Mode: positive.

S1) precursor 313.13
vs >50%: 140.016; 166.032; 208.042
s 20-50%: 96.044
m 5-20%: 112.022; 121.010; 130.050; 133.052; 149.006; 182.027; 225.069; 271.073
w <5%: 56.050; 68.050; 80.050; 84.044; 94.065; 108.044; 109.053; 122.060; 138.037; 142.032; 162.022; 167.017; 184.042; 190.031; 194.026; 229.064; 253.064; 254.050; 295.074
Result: By mass alone: 130.050 C5H8NO3+, 96.044 C5H6NO+. No formula scored well. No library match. It comes off at 7.9 min.

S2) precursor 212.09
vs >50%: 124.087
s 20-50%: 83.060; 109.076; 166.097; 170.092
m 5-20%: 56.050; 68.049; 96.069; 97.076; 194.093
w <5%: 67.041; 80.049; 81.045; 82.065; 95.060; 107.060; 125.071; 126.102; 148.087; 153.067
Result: By mass alone: 170.092 C7H12N3O2+, 166.097 C8H12N3O+, 109.076 C6H9N2+, 83.060 C4H7N2+, 68.049 C4H6N+, 56.050 C3H6N+. No formula scored well. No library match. It comes off at 7.9 min.

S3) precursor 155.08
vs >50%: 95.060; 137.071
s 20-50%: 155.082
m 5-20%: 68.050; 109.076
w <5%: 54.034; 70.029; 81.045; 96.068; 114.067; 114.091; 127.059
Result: By mass alone: 137.071 C7H9N2O+, 109.076 C6H9N2+, 95.060 C5H7N2+, 68.050 C4H6N+. No formula scored well. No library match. It comes off at 7.9 min.

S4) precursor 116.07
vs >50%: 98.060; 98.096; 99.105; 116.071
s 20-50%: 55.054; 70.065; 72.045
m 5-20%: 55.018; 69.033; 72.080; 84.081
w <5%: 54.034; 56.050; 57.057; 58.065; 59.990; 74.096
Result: By mass alone: 98.060 C5H8NO+, 84.081 C5H10N+, 72.080 C4H10N+, 72.045 C3H6NO+, 70.065 C4H8N+, 69.033 C4H5O+, 55.054 C4H7+, 55.018 C3H3O+. Often a marker: 70.065 (proline immonium); isomers are possible. No formula scored well. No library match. It comes off at 7.9 min.

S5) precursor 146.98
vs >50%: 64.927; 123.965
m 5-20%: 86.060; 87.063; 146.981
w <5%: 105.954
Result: Reads as inorganic or metal-containing ion. It comes off at 7.9 min.

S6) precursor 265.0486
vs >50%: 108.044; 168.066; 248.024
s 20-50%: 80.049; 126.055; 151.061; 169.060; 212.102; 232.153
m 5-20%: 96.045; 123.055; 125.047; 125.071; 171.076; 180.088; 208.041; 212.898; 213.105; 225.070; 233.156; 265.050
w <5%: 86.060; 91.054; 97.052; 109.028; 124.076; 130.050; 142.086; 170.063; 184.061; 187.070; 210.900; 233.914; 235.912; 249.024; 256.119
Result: By mass alone: 168.066 C8H10NO3+, 126.055 C6H8NO2+, 125.071 C6H9N2O+, 123.055 C6H7N2O+, 108.044 C6H6NO+, 96.045 C5H6NO+, 80.049 C5H6N+. No formula scored well. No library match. It comes off at 7.9 min.

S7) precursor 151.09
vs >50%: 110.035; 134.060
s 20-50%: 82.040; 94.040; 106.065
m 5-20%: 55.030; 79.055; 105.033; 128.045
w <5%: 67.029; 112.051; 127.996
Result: No formula scored well. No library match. It comes off at 7.9 min.

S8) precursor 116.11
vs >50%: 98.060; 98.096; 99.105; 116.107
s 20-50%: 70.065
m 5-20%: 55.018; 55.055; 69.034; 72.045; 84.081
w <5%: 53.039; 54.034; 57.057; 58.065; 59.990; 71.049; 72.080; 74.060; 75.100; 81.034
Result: No formula scored well. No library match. It comes off at 7.9 min.

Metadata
Organism or sample type: Homo sapiens
Mass spectrometer: Q Exactive
Material: urine
Method: pHILIC, Q Exactive, positive mode MS/MS
Clinical group: resistant hypertension patients
Extract: chloroform/methanol/water (1:3:1)
Smoking: NonSmoker
Project: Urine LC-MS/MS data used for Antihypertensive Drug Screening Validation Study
